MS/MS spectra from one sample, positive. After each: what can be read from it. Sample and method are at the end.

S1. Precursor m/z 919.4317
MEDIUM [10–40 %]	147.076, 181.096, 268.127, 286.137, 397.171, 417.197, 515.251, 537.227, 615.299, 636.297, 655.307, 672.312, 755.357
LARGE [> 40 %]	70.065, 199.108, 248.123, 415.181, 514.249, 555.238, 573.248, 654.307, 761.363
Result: Small ions: 70.065 C4H8N+. Commonly read as 70.065 (proline immonium), though other structures fit. RT = 8.0 min

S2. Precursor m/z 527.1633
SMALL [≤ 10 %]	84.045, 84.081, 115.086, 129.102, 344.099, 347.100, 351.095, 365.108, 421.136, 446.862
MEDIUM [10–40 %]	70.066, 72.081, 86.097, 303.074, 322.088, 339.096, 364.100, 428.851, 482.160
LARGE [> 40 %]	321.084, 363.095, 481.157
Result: Small ions: 115.086 C5H11N2O+, 86.097 C5H12N+, 84.081 C5H10N+, 72.081 C4H10N+, 70.066 C4H8N+. Commonly read as 70.066 (proline immonium), though other structures fit. RT = 8.0 min

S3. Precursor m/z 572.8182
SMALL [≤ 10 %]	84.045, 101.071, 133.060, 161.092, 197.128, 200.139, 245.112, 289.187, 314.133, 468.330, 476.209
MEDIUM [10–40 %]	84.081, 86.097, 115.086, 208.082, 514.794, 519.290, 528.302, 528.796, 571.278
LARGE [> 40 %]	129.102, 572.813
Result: Small ions: 115.086 C5H11N2O+, 101.071 C4H9N2O+, 86.097 C5H12N+, 84.081 C5H10N+, 84.045 C4H6NO+. Commonly read as 86.097 (leucine or isoleucine immonium), 84.081 (lysine or pipecolate immonium), though other structures fit. RT = 8.0 min

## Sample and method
Species: Nostoc punctiforme
Mass spectrometer: Q Exactive
Study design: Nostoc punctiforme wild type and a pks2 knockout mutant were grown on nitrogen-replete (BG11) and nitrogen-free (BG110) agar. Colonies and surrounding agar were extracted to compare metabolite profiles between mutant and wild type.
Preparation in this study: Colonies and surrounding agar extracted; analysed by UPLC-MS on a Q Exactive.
Strain: ATCC 29133 (PCC 73102)
Genotype: pks2 knockout
Extract: agar surrounding colonies
Title: Nostoc punctiforme ATCC 29133
MassIVE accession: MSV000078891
